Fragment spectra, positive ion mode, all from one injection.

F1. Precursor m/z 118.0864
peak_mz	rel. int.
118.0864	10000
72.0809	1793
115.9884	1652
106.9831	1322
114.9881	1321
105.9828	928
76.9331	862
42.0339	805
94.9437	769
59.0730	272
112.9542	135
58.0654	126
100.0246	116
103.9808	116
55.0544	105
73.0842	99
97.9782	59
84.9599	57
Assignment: Ion formula C5H12NO2+; adduct and structure open. The spectrum may be mixed. RT 42 s. Collision energy 30.

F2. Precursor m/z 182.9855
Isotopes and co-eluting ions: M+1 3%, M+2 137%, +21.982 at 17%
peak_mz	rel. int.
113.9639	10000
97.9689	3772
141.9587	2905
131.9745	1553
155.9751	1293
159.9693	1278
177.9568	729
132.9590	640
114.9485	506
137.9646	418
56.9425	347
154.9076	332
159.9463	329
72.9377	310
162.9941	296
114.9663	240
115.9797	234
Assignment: Likely inorganic or metal-containing ion. RT 40 s. Collision energy 30.

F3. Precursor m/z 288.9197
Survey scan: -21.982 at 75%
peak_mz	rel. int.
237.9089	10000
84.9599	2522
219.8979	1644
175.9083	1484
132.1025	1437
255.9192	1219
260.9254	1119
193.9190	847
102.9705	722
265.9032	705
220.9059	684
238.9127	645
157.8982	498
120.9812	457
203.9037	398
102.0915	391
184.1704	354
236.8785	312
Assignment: Likely inorganic or metal-containing ion. RT 41 s. Collision energy 30.

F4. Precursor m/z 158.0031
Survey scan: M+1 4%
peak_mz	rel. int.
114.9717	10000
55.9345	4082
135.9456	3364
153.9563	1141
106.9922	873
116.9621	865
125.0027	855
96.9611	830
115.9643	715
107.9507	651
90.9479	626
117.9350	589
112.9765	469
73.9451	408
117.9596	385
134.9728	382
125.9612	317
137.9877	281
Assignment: Likely inorganic or metal-containing ion. RT 41 s. Collision energy 30.

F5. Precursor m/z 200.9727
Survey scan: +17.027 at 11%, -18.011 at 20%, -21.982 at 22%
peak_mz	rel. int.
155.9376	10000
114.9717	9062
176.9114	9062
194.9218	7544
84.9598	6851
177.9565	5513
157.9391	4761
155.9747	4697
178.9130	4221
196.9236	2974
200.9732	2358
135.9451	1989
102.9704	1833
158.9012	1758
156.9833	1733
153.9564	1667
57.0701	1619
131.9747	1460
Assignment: Likely inorganic or metal-containing ion. RT 41 s. Collision energy 30.

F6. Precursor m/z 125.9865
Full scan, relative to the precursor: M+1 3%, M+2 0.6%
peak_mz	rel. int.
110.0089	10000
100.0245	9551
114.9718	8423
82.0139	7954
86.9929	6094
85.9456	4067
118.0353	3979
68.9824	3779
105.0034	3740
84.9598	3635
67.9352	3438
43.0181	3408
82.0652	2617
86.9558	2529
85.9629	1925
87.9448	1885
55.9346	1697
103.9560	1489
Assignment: Reads as magnesium adduct ion (MgC3H4NOS+). RT 38 s. Collision energy 30.

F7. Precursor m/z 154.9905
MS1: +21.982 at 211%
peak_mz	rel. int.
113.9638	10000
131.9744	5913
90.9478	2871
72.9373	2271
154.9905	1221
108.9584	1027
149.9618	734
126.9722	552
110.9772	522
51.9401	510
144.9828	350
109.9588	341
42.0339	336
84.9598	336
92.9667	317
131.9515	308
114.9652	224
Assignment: Likely inorganic or metal-containing ion. RT 41 s. Collision energy 30.

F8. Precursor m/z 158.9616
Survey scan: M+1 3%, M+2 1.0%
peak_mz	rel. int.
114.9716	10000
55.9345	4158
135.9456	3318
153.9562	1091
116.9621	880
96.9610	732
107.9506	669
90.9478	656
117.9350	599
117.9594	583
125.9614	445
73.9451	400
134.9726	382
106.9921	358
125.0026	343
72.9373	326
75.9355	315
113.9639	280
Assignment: Likely inorganic or metal-containing ion. RT 39 s. Collision energy 30.

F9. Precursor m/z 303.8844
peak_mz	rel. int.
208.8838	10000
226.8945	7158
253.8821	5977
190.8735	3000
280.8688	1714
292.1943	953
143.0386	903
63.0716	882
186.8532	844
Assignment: Likely inorganic or metal-containing ion. RT 38 s. Collision energy 30.

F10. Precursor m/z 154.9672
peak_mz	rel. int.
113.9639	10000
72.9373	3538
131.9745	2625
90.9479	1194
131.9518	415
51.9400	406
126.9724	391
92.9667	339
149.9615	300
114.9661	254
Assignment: Likely inorganic or metal-containing ion. The spectrum may be mixed. RT 37 s. Collision energy 30.

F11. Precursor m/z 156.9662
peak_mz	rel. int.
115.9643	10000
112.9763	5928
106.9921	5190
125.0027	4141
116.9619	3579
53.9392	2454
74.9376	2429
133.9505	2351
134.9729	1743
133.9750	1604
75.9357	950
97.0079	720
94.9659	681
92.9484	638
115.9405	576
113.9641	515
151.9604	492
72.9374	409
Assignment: Likely inorganic or metal-containing ion. RT 42 s. Collision energy 30.

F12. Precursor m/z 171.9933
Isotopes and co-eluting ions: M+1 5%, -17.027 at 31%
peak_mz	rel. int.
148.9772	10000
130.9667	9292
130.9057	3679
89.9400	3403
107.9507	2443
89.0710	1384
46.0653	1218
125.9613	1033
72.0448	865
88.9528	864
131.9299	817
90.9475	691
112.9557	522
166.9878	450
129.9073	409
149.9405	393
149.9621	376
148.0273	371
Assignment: Likely inorganic or metal-containing ion. RT 39 s. Collision energy 30.

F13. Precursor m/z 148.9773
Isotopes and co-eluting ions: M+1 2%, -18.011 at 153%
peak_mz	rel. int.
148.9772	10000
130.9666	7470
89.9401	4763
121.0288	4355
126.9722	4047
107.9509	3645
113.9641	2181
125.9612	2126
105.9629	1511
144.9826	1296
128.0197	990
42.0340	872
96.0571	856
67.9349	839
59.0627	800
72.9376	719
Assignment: Likely inorganic or metal-containing ion. RT 38 s. Collision energy 30.

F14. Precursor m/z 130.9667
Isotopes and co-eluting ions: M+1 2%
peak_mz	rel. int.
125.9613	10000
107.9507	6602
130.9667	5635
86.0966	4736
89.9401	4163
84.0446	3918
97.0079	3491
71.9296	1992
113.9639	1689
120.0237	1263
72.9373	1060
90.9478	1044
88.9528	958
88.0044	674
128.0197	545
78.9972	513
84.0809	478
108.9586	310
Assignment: Reads as iron adduct ion (FeC2H5NO2+). RT 38 s. Collision energy 30.

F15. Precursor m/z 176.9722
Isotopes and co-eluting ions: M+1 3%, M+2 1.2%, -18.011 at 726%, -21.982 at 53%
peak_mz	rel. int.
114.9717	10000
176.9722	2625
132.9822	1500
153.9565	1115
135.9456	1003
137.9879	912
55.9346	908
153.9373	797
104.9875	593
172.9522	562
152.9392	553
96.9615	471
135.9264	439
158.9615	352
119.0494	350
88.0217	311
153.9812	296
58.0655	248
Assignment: Likely inorganic or metal-containing ion. RT 38 s. Collision energy 30.

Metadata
Acquired on: Thermo Orbitrap Exploris 120
Treatment: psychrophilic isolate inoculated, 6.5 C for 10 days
Material: sterilized milk culture
Method: positive ion mode
Strain: isolate A40
Group: psychrophile
Sample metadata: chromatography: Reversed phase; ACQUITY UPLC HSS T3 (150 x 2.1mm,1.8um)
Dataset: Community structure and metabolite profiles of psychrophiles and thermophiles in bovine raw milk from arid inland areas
